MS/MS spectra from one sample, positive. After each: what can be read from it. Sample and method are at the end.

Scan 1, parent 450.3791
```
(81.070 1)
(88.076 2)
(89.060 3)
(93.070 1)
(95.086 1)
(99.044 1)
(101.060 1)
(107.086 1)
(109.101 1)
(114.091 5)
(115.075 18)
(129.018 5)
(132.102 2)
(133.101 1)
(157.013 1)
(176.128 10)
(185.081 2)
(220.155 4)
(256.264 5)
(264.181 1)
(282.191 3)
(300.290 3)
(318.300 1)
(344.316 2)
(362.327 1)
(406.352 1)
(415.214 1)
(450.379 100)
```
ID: Best ion formula, uncertain: C24H52NO6+. tR 8.5 min.
Peaks: 450.379 C24H52NO6+ precursor; 406.352 C22H48NO5+ loss of C2H4O; 362.327 C20H44NO4+ loss of C4H8O2; 344.316 C20H42NO3+ loss of C4H10O3; 318.300 C18H40NO3+ loss of C6H12O3; 300.290 C18H38NO2+ loss of C6H14O4; 282.191 C12H28NO6+ loss of C12H24; 264.181 C12H26NO5+ loss of C12H26O; 256.264 C16H34NO+ loss of C8H18O5; 220.155 C10H22NO4+; 185.081 C9H13O4+; 176.128 C8H18NO3+; 133.101 C10H13+; 132.102 C6H14NO2+; 129.018 C5H5O4+; 115.075 C6H11O2+; 114.091 C6H12NO+; 109.101 C8H13+; 107.086 C8H11+; 101.060 C5H9O2+; 99.044 C5H7O2+; 95.086 C7H11+; 93.070 C7H9+; 88.076 C4H10NO+; 81.070 C6H9+

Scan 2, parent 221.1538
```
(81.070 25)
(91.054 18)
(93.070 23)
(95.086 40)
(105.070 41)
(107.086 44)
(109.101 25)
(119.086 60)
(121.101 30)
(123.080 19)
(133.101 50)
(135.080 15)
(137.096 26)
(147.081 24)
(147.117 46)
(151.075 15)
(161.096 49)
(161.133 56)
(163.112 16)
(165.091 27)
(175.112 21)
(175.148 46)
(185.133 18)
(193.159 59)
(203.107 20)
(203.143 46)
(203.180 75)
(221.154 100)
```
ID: Composition C14H21O2+; not identified further. tR 8.5 min.
Peaks: 221.154 C14H21O2+ precursor; 203.143 C14H19O+ loss of H2O; 193.159 C13H21O+ loss of CO; 185.133 C14H17+ loss of 2 H2O; 175.148 C13H19+ loss of CH2O2; 175.112 C12H15O+ loss of C2H6O; 165.091 C10H13O2+ loss of C4H8; 163.112 C11H15O+ loss of C3H6O; 161.133 C12H17+ loss of C2H4O2; 161.096 C11H13O+ loss of C3H8O; 151.075 C9H11O2+ loss of C5H10; 147.117 C11H15+ loss of C3H6O2; 147.081 C10H11O+ loss of C4H10O; 137.096 C9H13O+ loss of C5H8O; 135.080 C9H11O+ loss of C5H10O; 133.101 C10H13+ loss of C4H8O2; 123.080 C8H11O+ loss of C6H10O; 119.086 C9H11+ loss of C5H10O2; 109.101 C8H13+ loss of C6H8O2; 107.086 C8H11+ loss of C6H10O2; 105.070 C8H9+ loss of C6H12O2; 95.086 C7H11+ loss of C7H10O2; 93.070 C7H9+ loss of C7H12O2; 91.054 C7H7+ loss of C7H14O2; 81.070 C6H9+ loss of C8H12O2

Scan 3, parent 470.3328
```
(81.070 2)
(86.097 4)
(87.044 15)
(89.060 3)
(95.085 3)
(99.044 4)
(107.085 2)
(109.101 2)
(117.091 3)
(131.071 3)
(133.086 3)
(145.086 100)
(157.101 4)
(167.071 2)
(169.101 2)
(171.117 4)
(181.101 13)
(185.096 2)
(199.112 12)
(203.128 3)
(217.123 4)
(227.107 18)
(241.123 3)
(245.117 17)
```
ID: Best ion formula, uncertain: C22H48NO9+. tR 8.7 min.
Peaks: 245.117 C15H17O3+; 227.107 C15H15O2+; 199.112 C14H15O+; 181.101 C14H13+; 171.117 C13H15+; 145.086 C7H13O3+; 87.044 C4H7O2+

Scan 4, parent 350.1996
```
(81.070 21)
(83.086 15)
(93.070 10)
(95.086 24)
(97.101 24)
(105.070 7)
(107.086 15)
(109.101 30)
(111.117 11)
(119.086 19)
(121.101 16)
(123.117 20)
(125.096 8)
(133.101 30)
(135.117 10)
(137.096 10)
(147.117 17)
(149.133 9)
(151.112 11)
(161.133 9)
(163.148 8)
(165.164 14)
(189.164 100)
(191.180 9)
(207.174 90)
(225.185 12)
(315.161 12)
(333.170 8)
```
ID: Tentative formulas, best first: C16H32NO5S+, score 0.68; C19H29ClN3O+, score 0.27. Under C16H32NO5S+: main product ions: 225.185 C14H25O2+, 207.174 C14H23O+, 191.180 C14H23+, 189.164 C14H21+, 165.164 C12H21+, 163.148 C12H19+, 161.133 C12H17+, 151.112 C10H15O+, 149.133 C11H17+, 147.117 C11H15+, 137.096 C9H13O+, 135.117 C10H15+, 133.101 C10H13+, 125.096 C8H13O+, 123.117 C9H15+, 119.086 C9H11+, 111.117 C8H15+, 109.101 C8H13+, 107.086 C8H11+, 105.070 C8H9+, 97.101 C7H13+, 95.086 C7H11+, 93.070 C7H9+, 83.086 C6H11+, 81.070 C6H9+. tR 8.9 min.

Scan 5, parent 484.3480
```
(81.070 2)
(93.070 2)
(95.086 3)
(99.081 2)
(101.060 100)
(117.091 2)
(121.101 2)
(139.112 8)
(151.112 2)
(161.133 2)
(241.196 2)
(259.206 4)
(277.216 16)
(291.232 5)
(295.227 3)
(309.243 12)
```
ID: Ion C23H50NO9+, likely [M+NH4]+ of C23H46O9; structure open. A better scan would help confirm this. tR 9.0 min.
Peaks: 139.112 C9H15O+; 101.060 C5H9O2+

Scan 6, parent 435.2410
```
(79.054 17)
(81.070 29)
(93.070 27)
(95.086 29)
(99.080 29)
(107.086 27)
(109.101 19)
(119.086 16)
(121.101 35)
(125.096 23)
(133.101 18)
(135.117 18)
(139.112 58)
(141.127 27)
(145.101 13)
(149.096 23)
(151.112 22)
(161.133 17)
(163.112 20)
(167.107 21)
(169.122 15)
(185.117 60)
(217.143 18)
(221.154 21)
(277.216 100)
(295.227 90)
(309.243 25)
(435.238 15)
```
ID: By mass alone: 169.122 C10H17O2+, 167.107 C10H15O2+, 163.112 C11H15O+, 161.133 C12H17+, 151.112 C10H15O+, 149.096 C10H13O+, 145.101 C11H13+, 141.127 C9H17O+, 139.112 C9H15O+, 135.117 C10H15+, 133.101 C10H13+, 125.096 C8H13O+, 119.086 C9H11+, 109.101 C8H13+, 107.086 C8H11+, 99.080 C6H11O+, 95.086 C7H11+, 93.070 C7H9+, 81.070 C6H9+, 79.054 C6H7+. Tentative formulas, best first: C21H39O7S+, score 0.21. tR 9.1 min.

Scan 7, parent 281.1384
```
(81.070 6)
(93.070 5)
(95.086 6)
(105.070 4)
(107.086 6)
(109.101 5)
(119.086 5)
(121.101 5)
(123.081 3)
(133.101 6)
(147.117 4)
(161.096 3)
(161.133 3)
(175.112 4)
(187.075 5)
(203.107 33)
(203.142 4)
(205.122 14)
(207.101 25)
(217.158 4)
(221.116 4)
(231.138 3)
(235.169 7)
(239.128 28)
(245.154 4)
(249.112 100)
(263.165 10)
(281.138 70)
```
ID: Ion C15H21O5+, likely [M+H]+ of C15H20O5; structure open. tR 9.1 min.
Peaks: 281.138 C15H21O5+ precursor; 249.112 C14H17O4+ loss of CH4O; 239.128 C13H19O4+ loss of C2H2O; 207.101 C12H15O3+ loss of C3H6O2; 205.122 C13H17O2+ loss of C2H4O3; 203.107 C13H15O2+ loss of C2H6O3; 187.075 C12H11O2+ loss of C3H10O3; 133.101 C10H13+ loss of C5H8O5; 119.086 C9H11+ loss of C6H10O5; 109.101 C8H13+ loss of C7H8O5; 107.086 C8H11+ loss of C7H10O5; 105.070 C8H9+ loss of C7H12O5; 95.086 C7H11+ loss of C8H10O5; 93.070 C7H9+ loss of C8H12O5; 81.070 C6H9+

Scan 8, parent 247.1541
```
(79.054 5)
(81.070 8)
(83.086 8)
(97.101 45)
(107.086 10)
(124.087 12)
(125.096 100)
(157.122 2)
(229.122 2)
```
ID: [M+H]+ of C12H22O5; best candidate, uncertain: 9-(3-hydroxypropoxy)-9-oxononanoic acid, O=C(O)CCCCCCCC(=O)OCCCO. tR 9.1 min.
Chance of each structure for C12H22O5 [M+H]+: 9-(3-hydroxypropoxy)-9-oxononanoic acid, O=C(O)CCCCCCCC(=O)OCCCO, p=0.62; 9-(2-hydroxypropoxy)-9-oxononanoic acid, CC(O)COC(=O)CCCCCCCC(=O)O, p=0.07; none of these, p=0.31
Peaks: 125.096 C8H13O+ loss of C4H10O4; 107.086 C8H11+ loss of C4H12O5; 97.101 C7H13+ loss of C5H10O5; 83.086 C6H11+ loss of C6H12O5; 81.070 C6H9+ loss of C6H14O5; 79.054 C6H7+ loss of C6H16O5

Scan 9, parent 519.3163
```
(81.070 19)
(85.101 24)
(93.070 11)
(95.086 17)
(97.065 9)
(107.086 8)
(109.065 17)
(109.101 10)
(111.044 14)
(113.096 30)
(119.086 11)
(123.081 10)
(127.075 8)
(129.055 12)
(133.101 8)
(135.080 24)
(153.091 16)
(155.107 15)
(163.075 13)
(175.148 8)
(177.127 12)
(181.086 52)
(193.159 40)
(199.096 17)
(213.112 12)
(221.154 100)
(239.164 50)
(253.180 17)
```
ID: Best ion formula, uncertain: C26H47O10+. tR 9.1 min.
Peaks: 253.180 C15H25O3+; 239.164 C14H23O3+; 221.154 C14H21O2+; 213.112 C11H17O4+; 199.096 C10H15O4+; 193.159 C13H21O+; 181.086 C10H13O3+; 177.127 C12H17O+; 175.148 C13H19+; 163.075 C10H11O2+; 155.107 C9H15O2+; 153.091 C9H13O2+; 135.080 C9H11O+; 133.101 C10H13+; 129.055 C6H9O3+; 127.075 C7H11O2+; 123.081 C8H11O+; 119.086 C9H11+; 113.096 C7H13O+; 111.044 C6H7O2+; 109.101 C8H13+; 109.065 C7H9O+; 107.086 C8H11+; 97.065 C6H9O+; 95.086 C7H11+; 93.070 C7H9+; 85.101 C6H13+; 81.070 C6H9+

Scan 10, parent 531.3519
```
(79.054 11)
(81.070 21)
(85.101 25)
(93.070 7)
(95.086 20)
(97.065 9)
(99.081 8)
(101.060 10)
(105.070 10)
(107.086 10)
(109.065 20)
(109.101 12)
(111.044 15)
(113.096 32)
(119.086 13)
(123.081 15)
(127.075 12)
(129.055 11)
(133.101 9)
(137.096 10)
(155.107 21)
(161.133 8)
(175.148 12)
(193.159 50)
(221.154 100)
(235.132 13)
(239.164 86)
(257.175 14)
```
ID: By mass alone: 161.133 C12H17+, 155.107 C9H15O2+, 137.096 C9H13O+, 133.101 C10H13+, 129.055 C6H9O3+, 127.075 C7H11O2+, 123.081 C8H11O+, 119.086 C9H11+, 113.096 C7H13O+, 111.044 C6H7O2+, 109.101 C8H13+, 109.065 C7H9O+, 107.086 C8H11+, 105.070 C8H9+, 101.060 C5H9O2+, 99.081 C6H11O+, 97.065 C6H9O+, 95.086 C7H11+, 93.070 C7H9+, 85.101 C6H13+, 81.070 C6H9+, 79.054 C6H7+. Tentative formulas, best first: C28H51O9+, score 0.48. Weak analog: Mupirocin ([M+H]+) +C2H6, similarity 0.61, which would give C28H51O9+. tR 9.3 min.

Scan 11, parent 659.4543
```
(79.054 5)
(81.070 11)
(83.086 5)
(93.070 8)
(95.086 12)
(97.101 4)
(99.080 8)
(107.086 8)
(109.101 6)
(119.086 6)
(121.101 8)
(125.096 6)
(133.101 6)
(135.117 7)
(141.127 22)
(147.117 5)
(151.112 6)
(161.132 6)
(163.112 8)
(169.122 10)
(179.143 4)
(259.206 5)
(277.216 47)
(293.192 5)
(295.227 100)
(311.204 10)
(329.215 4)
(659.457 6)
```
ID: By mass alone: 169.122 C10H17O2+, 163.112 C11H15O+, 161.132 C12H17+, 151.112 C10H15O+, 141.127 C9H17O+, 135.117 C10H15+, 133.101 C10H13+, 125.096 C8H13O+, 119.086 C9H11+, 109.101 C8H13+, 107.086 C8H11+, 99.080 C6H11O+, 95.086 C7H11+, 93.070 C7H9+, 81.070 C6H9+, 79.054 C6H7+. Tentative formulas, best first: C36H67O8S+, score 0.09. tR 9.3 min.

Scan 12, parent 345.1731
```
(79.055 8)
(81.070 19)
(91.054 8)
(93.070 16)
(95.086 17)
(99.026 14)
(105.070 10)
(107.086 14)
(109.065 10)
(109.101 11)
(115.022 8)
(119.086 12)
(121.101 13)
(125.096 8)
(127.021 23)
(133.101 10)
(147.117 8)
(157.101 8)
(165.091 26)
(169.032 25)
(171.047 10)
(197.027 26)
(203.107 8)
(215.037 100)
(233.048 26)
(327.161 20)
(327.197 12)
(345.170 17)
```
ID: Best ion formula, uncertain: C17H29O5S+. tR 9.3 min.
Peaks: 345.170 C17H29O5S+ precursor; 233.048 C9H13O5S+ loss of C8H16; 215.037 C9H11O4S+ loss of C8H18O; 171.047 C8H11O2S+ loss of C9H18O3; 169.032 C8H9O2S+ loss of C9H20O3; 165.091 C10H13O2+ loss of C7H16O3S; 157.101 C12H13+ loss of C5H16O5S; 147.117 C11H15+ loss of C6H14O5S; 133.101 C10H13+; 127.021 C6H7OS+; 125.096 C8H13O+; 119.086 C9H11+; 115.022 C5H7OS+; 109.101 C8H13+; 109.065 C7H9O+; 107.086 C8H11+; 105.070 C8H9+; 99.026 C5H7S+; 95.086 C7H11+; 93.070 C7H9+; 91.054 C7H7+; 81.070 C6H9+; 79.055 C6H7+

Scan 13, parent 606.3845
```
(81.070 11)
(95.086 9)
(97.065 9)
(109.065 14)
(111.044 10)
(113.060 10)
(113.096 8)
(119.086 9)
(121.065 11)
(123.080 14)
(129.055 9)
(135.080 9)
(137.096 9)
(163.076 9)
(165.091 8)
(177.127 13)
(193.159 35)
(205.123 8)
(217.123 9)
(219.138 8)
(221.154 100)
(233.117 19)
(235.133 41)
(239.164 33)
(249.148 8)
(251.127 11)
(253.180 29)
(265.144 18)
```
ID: Ion C30H56NO11+, likely [M+NH4]+ of C30H52O11; structure open. tR 9.3 min.
Peaks: 265.144 C15H21O4+; 253.180 C15H25O3+; 251.127 C14H19O4+; 249.148 C15H21O3+; 239.164 C14H23O3+; 235.133 C14H19O3+; 233.117 C14H17O3+; 221.154 C14H21O2+; 219.138 C14H19O2+; 217.123 C14H17O2+; 205.123 C13H17O2+; 193.159 C13H21O+; 177.127 C12H17O+; 165.091 C10H13O2+; 163.076 C10H11O2+; 137.096 C9H13O+; 135.080 C9H11O+; 129.055 C6H9O3+; 123.080 C8H11O+; 121.065 C8H9O+; 119.086 C9H11+; 113.096 C7H13O+; 113.060 C6H9O2+; 111.044 C6H7O2+; 109.065 C7H9O+; 97.065 C6H9O+; 95.086 C7H11+; 81.070 C6H9+

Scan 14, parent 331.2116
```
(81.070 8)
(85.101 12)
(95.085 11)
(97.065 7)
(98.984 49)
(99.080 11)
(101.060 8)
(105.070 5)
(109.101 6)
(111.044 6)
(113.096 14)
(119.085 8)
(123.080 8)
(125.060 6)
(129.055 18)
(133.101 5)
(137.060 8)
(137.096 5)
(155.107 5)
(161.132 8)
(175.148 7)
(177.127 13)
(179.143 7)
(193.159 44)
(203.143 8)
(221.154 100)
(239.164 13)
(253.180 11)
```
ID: Best ion formula, uncertain: C17H31O6+. tR 9.4 min.
Peaks: 253.180 C15H25O3+ loss of C2H6O3; 239.164 C14H23O3+ loss of C3H8O3; 221.154 C14H21O2+ loss of C3H10O4; 203.143 C14H19O+ loss of C3H12O5; 193.159 C13H21O+ loss of C4H10O5; 179.143 C12H19O+ loss of C5H12O5; 177.127 C12H17O+ loss of C5H14O5; 175.148 C13H19+ loss of C4H12O6; 161.132 C12H17+ loss of C5H14O6; 155.107 C9H15O2+ loss of C8H16O4; 137.096 C9H13O+ loss of C8H18O5; 137.060 C8H9O2+ loss of C9H22O4; 133.101 C10H13+ loss of C7H18O6; 129.055 C6H9O3+; 125.060 C7H9O2+; 123.080 C8H11O+; 119.085 C9H11+; 113.096 C7H13O+; 111.044 C6H7O2+; 109.101 C8H13+; 105.070 C8H9+; 101.060 C5H9O2+; 99.080 C6H11O+; 97.065 C6H9O+; 95.085 C7H11+; 85.101 C6H13+; 81.070 C6H9+

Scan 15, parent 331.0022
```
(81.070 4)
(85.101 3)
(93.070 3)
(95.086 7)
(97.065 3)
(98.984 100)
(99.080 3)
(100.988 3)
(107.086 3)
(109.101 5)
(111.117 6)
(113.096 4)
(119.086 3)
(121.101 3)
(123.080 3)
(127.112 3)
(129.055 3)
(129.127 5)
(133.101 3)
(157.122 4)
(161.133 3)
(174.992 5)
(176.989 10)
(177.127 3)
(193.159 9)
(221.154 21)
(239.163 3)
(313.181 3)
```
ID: By mass alone: 111.117 C8H15+, 95.086 C7H11+. tR 9.5 min.

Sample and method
Source given for the study: environmental samples
Instrument: Q Exactive
Preparation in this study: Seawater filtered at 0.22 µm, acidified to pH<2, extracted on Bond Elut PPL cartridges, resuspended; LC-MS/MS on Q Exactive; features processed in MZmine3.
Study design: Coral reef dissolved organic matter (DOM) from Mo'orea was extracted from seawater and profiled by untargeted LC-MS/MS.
Method: Q Exactive LC-MS/MS, PPL extract
Setting: coral reef, Mo'orea
Material: seawater DOM (PPL extract)
Title: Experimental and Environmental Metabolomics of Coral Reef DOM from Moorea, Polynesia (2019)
